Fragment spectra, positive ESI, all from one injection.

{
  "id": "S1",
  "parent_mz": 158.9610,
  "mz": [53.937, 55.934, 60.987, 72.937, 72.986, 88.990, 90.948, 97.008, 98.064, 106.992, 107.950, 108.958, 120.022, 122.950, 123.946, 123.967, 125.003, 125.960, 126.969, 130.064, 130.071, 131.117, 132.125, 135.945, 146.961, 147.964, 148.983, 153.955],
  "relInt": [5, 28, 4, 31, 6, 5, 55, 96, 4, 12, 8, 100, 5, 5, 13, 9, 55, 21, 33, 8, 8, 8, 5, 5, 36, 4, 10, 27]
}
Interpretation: Reads as inorganic or metal-containing ion. Retention 171 s.

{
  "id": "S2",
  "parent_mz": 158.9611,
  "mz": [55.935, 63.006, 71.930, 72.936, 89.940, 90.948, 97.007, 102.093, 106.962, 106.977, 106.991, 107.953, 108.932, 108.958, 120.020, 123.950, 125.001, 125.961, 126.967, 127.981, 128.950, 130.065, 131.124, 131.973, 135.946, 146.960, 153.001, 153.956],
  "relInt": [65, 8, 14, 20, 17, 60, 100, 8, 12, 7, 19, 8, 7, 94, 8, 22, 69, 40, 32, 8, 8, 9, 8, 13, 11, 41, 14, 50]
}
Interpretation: Reads as inorganic or metal-containing ion. Retention 172 s.

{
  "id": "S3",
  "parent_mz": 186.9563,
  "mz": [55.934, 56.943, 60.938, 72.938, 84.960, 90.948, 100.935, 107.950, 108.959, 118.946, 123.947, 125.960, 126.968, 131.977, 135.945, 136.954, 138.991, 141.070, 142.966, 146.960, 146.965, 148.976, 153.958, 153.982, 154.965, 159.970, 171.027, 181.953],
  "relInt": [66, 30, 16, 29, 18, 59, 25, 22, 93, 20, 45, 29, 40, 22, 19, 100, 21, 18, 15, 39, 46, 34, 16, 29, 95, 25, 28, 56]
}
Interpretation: Reads as inorganic or metal-containing ion. Retention 172 s.

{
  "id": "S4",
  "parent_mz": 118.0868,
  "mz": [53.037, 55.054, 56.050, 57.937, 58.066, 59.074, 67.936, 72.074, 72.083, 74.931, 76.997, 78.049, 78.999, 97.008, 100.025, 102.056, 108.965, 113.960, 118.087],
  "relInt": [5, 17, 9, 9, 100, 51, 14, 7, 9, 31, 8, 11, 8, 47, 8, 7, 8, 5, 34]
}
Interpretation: Composition C5H12NO2+; not identified further. A better scan would help confirm this. Retention 172 s.
Annotated peaks: 55.054: C4H7+; 56.050: C3H6N+; 58.066: C3H8N+; 102.056: C4H8NO2+; 118.087: precursor

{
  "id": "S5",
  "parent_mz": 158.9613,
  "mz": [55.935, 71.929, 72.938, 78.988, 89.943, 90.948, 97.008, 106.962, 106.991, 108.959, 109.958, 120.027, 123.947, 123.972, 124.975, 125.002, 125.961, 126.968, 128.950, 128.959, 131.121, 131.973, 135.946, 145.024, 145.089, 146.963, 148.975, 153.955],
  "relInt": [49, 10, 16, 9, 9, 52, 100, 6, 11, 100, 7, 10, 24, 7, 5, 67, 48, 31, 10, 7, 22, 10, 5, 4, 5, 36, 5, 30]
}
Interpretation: Reads as inorganic or metal-containing ion. Retention 173 s.

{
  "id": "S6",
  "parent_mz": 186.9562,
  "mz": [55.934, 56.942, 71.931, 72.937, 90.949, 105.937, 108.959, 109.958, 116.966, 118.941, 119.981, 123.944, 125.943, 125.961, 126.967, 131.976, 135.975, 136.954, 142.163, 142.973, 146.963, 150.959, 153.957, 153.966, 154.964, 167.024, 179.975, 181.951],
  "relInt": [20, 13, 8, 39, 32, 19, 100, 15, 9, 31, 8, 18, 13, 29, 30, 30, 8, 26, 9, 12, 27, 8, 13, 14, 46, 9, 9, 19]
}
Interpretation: Reads as inorganic or metal-containing ion. Retention 173 s.

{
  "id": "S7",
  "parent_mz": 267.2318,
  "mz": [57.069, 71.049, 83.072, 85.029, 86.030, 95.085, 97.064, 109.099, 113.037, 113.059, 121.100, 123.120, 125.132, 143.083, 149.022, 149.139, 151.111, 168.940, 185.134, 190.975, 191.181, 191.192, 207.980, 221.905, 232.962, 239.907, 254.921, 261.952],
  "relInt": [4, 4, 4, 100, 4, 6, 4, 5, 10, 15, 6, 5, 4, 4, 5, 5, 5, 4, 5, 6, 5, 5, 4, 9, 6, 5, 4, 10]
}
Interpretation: Likely formula C17H30O2 ([M+H]+, ion C17H31O2+). Likely class: Prenol lipids. Retention 173 s.
Possible structures for C17H30O2 [M+H]+ (probability): Hydroprene, CCOC(=O)C=C(C)C=CCC(C)CCCC(C)C: 0.49; something else: 0.51
Annotated peaks: 85.029: C4H5O2+; 95.085: C7H11+; 113.059: C6H9O2+

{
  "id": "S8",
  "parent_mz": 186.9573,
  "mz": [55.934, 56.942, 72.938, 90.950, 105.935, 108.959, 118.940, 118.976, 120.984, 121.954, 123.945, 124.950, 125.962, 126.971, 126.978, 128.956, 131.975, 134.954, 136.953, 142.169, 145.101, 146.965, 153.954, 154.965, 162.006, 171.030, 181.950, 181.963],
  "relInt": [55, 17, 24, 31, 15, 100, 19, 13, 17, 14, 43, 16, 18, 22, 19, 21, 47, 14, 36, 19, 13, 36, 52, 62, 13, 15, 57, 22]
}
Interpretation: Reads as inorganic or metal-containing ion. Retention 174 s.

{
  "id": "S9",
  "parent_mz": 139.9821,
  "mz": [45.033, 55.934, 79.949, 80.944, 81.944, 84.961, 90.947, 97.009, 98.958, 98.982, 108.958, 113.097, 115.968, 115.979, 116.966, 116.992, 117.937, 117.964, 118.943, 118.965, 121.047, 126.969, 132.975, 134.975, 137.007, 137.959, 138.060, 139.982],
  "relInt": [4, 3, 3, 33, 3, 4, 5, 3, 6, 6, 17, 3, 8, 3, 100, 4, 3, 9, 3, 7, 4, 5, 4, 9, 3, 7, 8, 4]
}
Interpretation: Reads as inorganic or metal-containing ion. Retention 174 s.

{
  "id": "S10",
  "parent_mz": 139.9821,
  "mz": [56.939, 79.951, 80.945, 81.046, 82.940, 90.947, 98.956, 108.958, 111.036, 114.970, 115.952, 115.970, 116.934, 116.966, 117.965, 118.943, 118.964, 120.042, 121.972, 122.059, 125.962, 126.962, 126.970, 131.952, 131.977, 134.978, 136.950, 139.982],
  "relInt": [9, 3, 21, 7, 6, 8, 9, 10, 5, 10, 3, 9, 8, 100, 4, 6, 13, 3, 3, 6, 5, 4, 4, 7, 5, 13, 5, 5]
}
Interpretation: Reads as inorganic or metal-containing ion. Retention 175 s.

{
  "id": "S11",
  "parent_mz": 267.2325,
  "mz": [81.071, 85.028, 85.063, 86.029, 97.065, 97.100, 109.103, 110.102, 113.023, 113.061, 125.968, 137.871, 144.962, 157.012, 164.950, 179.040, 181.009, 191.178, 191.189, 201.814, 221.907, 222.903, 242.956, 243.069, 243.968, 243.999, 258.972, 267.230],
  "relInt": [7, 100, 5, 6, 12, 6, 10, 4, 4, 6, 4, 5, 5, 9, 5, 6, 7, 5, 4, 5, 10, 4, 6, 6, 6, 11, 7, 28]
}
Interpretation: Likely formula C17H30O2 ([M+H]+, ion C17H31O2+). A better scan would help confirm this. Retention 175 s.
Possible structures for C17H30O2 [M+H]+ (probability): Hydroprene, CCOC(=O)C=C(C)C=CCC(C)CCCC(C)C: 0.38; 2-dodecyl-3-methyl-2H-furan-5-one, CCCCCCCCCCCCC1OC(=O)C=C1C: 0.03; tridecyl but-3-ynoate, C#CCC(=O)OCCCCCCCCCCCCC: 0.03; something else: 0.56
Annotated peaks: 81.071: C6H9+; 85.028: C4H5O2+; 97.065: C6H9O+; 267.230: precursor

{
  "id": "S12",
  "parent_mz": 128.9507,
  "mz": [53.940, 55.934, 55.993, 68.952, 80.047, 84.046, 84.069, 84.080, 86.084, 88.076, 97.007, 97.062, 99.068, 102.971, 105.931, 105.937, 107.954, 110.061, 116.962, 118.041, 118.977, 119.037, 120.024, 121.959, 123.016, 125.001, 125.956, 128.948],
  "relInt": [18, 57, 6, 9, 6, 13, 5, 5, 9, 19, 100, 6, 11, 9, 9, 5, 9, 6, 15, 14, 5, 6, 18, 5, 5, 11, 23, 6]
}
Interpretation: Ion formula probably C2H3Cl2O2+. A better scan would help confirm this. Some main peaks are unassigned, so the spectrum may be mixed. Retention 176 s.

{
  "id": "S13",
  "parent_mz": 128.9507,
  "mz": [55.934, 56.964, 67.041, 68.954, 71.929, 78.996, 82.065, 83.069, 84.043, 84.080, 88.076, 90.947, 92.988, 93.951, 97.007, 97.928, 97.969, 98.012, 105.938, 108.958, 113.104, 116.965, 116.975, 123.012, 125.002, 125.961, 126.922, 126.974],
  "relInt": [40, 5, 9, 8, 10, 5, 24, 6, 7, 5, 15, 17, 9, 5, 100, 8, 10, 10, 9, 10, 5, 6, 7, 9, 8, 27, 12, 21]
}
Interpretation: Ion formula probably C2H3Cl2O2+. A better scan would help confirm this. Some main peaks are unassigned, so the spectrum may be mixed. Retention 177 s.

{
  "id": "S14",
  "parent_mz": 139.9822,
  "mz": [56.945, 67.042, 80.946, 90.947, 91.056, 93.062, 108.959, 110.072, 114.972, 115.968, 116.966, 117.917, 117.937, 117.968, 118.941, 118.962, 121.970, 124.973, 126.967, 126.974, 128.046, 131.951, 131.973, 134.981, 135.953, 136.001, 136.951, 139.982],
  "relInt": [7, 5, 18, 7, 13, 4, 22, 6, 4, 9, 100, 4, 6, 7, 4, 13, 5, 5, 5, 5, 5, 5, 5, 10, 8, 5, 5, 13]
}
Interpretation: Reads as inorganic or metal-containing ion. Retention 178 s.

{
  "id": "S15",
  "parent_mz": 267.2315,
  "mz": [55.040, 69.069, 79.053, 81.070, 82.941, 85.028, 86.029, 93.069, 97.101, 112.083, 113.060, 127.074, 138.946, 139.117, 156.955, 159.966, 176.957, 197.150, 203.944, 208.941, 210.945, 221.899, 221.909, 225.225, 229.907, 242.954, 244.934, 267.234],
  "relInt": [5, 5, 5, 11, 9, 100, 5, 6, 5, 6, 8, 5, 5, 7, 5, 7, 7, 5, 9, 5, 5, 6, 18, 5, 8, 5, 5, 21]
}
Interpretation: Likely formula C17H30O2 ([M+H]+, ion C17H31O2+). Retention 178 s.
Possible structures for C17H30O2 [M+H]+ (probability): Hydroprene, CCOC(=O)C=C(C)C=CCC(C)CCCC(C)C: 0.46; 2-dodecyl-3-methyl-2H-furan-5-one, CCCCCCCCCCCCC1OC(=O)C=C1C: 0.04; tridecyl but-3-ynoate, C#CCC(=O)OCCCCCCCCCCCCC: 0.03; something else: 0.47
Annotated peaks: 81.070: C6H9+; 85.028: C4H5O2+; 97.101: C7H13+; 113.060: C6H9O2+; 267.234: precursor

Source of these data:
Organism or sample type: Dictyotales
Mass spectrometer: UHPLC-ESI-MS qTof
Preparation in this study: Algal samples extracted, analysed by UHPLC-ESI-qTOF MS/MS.
Project: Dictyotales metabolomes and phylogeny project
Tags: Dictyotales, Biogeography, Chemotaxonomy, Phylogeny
